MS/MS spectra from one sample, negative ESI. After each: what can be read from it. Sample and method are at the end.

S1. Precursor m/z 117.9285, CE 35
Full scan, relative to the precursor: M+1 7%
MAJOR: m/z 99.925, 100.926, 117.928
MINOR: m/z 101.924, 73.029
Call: Reads as inorganic or metal-containing ion. Estimated probability 0.80. tR 12.4 min.

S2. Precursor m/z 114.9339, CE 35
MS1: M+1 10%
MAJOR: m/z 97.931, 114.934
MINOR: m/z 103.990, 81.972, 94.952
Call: Reads as inorganic or metal-containing ion. Estimated probability 0.65. tR 12.4 min.

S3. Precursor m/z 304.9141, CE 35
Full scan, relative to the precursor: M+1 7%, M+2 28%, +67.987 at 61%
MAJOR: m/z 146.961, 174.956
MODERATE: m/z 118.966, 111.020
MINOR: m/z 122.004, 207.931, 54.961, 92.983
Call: Reads as inorganic or metal-containing ion. Estimated probability 0.80. tR 12.4 min.

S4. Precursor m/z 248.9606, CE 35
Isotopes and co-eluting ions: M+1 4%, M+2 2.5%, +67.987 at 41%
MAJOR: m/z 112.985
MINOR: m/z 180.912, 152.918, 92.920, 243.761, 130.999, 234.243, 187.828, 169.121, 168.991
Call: Reads as inorganic or metal-containing ion. This scan alone may not settle the call. Estimated probability 0.78. tR 12.4 min.

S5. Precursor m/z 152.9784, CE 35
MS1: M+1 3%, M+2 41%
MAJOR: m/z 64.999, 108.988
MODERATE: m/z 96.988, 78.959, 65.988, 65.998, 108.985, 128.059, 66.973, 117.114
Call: Reads as inorganic or metal-containing ion. This scan alone may not settle the call. Estimated probability 0.78. tR 12.4 min.

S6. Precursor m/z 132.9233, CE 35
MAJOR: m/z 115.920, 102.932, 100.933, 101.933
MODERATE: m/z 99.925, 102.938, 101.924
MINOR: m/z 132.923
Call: Reads as inorganic or metal-containing ion. Estimated probability 0.80. tR 12.4 min.

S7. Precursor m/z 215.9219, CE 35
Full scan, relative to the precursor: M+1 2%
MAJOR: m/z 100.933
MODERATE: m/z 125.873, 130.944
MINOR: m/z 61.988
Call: Reads as inorganic or metal-containing ion. Estimated probability 0.80. tR 12.4 min.

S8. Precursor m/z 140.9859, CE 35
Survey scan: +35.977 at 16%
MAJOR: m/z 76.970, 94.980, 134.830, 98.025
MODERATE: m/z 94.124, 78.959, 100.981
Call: Reads as inorganic or metal-containing ion. This scan alone may not settle the call. Estimated probability 0.78. tR 12.4 min.

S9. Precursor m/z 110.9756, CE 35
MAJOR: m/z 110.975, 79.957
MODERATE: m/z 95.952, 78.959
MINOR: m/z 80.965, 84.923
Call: Likely magnesium adduct ion: MgC3H3OS-. Estimated probability 0.68. The spectrum may be mixed. tR 12.4 min.

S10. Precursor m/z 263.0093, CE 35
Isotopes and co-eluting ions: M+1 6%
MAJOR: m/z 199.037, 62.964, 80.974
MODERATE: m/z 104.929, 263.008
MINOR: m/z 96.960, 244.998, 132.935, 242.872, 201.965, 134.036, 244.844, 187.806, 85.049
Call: Tentative composition C5H13O8P2-. tR 12.4 min.

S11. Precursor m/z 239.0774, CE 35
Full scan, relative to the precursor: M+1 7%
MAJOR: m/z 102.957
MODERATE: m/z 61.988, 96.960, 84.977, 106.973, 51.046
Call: Reads as inorganic or metal-containing ion. Estimated probability 0.80. tR 12.4 min.

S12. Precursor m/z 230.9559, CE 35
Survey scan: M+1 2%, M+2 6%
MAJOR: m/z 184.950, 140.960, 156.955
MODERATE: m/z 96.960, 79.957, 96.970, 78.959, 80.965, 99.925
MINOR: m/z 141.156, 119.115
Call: Reads as inorganic or metal-containing ion. Estimated probability 0.80. tR 12.4 min.

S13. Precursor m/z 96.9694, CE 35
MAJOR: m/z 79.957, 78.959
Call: Reads as inorganic or metal-containing ion. Estimated probability 0.65. The spectrum may be mixed. tR 12.4 min.

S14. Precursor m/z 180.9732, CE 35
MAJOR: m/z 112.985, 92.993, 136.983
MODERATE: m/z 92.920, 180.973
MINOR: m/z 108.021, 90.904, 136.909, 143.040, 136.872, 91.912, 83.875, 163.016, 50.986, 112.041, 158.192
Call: [M-H+HCOONa]- of C2HF3O2; best candidate, uncertain: Trifluoroacetic acid, O=C(O)C(F)(F)F. Another ion of the same compound would help confirm this. Estimated probability 0.67. The spectrum may be mixed. tR 12.4 min.
Peaks: m/z 50.986 CNaO-; m/z 112.985 C2F3O2-; m/z 136.983 C2HF3NaO2-; m/z 180.973 C3HF3NaO4- precursor

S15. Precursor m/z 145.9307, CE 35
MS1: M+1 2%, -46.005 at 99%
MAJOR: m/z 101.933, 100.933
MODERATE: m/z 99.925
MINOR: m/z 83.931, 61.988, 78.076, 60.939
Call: Reads as inorganic or metal-containing ion. Estimated probability 0.80. tR 12.4 min.

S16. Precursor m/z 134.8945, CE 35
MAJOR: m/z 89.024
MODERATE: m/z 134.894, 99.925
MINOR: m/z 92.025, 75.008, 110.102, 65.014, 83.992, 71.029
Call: Reads as inorganic or metal-containing ion. This scan alone may not settle the call. Estimated probability 0.78. The spectrum may be mixed. tR 12.4 min.

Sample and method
Source: Homo sapiens
Acquired on: Thermo Fusion Tribrid Orbitrap
Material: colon biopsy
Treatment: after FMT-AID
Clinical group: ulcerative colitis
Sample metadata: sample source: Biopsy; factor: Post-FMT
Dataset: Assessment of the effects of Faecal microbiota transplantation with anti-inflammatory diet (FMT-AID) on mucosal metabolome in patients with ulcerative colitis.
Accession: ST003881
